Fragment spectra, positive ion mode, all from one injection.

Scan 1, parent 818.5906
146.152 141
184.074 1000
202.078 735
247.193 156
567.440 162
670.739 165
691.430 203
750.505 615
Probably PC 36:2;O2, C44H84NO10P, as [M+H]+. (p = 0.74). Eluted at 396 s. Energy setting: 23.
Annotated peaks: 184.074 = C5H15NO4P+ | 247.193 = C16H25NO+• | 567.440 = C33H62NO4P+•

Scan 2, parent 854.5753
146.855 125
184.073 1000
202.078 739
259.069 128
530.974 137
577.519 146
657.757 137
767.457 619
Ion formula probably C43H85NO13P+. Class: Glycerophospholipids. This ion alone may not settle the call. (p = 0.89). Eluted at 395 s. Energy setting: 23.
Annotated peaks: 184.073 = C5H15NO4P+ | 259.069 = C10H13NO7+• | 577.519 = C37H69O4+

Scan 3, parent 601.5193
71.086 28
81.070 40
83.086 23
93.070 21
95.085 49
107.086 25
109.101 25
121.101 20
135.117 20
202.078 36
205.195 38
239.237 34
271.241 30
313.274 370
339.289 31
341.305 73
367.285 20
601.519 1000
Ion formula probably C39H69O4+. (p = 0.78). Eluted at 396 s. Energy setting: 23.
Annotated peaks: 71.086 = C5H11+ | 81.070 = C6H9+ | 83.086 = C6H11+ | 93.070 = C7H9+ | 95.085 = C7H11+ | 107.086 = C8H11+ | 109.101 = C8H13+ | 121.101 = C9H13+ | 135.117 = C10H15+ | 205.195 = C15H25+ | 239.237 = C16H31O+ | 271.241 = C20H31+ | 313.274 = C19H37O3+ | 339.289 = C21H39O3+ | 341.305 = C21H41O3+ | 367.285 = C22H39O4+ | 601.519 = C39H69O4+ (precursor)

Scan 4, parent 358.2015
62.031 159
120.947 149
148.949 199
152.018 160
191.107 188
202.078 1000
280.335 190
Ion formula probably C21H28NO4+. This scan alone may not settle the call. Eluted at 395 s. Energy setting: 23.

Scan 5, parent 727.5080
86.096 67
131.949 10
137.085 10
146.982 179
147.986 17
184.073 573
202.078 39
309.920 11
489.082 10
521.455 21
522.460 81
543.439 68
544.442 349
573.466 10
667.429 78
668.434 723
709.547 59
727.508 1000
The ion is C38H74NNaO8P+. Class: Glycerophospholipids. The selected precursor is its M+1 isotope peak. (p = 0.96). Eluted at 394 s. Energy setting: 23.

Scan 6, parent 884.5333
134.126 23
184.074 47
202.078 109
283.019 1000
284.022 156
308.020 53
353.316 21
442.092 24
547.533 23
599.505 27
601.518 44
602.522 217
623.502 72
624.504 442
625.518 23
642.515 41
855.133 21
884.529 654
Probably PI 36:3, C45H81O13P, as [M+Na]+. The selected precursor is its M+1 isotope peak. (p = 0.87). Eluted at 398 s. Energy setting: 23.

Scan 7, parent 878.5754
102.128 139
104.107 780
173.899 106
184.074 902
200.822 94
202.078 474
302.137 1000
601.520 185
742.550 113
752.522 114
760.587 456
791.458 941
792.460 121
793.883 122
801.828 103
Tentatively the lipid PI 34:1 (C43H81O13P, [M+CH3CN+H]+). This ion alone may not settle the call. (p = 0.63). Eluted at 398 s. Energy setting: 23.
Annotated peaks: 102.128 = C6H16N+ | 104.107 = C5H14NO+ | 184.074 = C5H15NO4P+ | 302.137 = C10H25NO7P+ | 601.520 = C39H69O4+ | 742.550 = C42H79O8P+• | 752.522 = C42H75NO8P+ | 760.587 = C42H83NO8P+

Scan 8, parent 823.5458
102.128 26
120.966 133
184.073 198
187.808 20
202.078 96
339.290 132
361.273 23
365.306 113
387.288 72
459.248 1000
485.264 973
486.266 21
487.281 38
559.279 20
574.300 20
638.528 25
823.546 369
Ion formula probably C44H81NaO10P+. Eluted at 397 s. Energy setting: 23.
Annotated peaks: 184.073 = C9H12O4+• | 339.290 = C21H39O3+ | 365.306 = C23H41O3+ | 459.248 = C21H41NaO7P+ | 485.264 = C23H43NaO7P+ | 823.546 = C44H81NaO10P+ (precursor)

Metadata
Species: Homo sapiens
Acquired on: Thermo Orbitrap Exploris 240
Preparation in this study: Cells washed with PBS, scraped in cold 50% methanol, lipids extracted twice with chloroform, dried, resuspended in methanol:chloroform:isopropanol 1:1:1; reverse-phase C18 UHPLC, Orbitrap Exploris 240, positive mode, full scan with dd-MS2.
Treatment: HCMV infection (TB40/E-GFP)
Material: cultured fibroblast cells
Strain: HFF-hTERT fibroblasts
Time: 24 hours post infection
Dataset: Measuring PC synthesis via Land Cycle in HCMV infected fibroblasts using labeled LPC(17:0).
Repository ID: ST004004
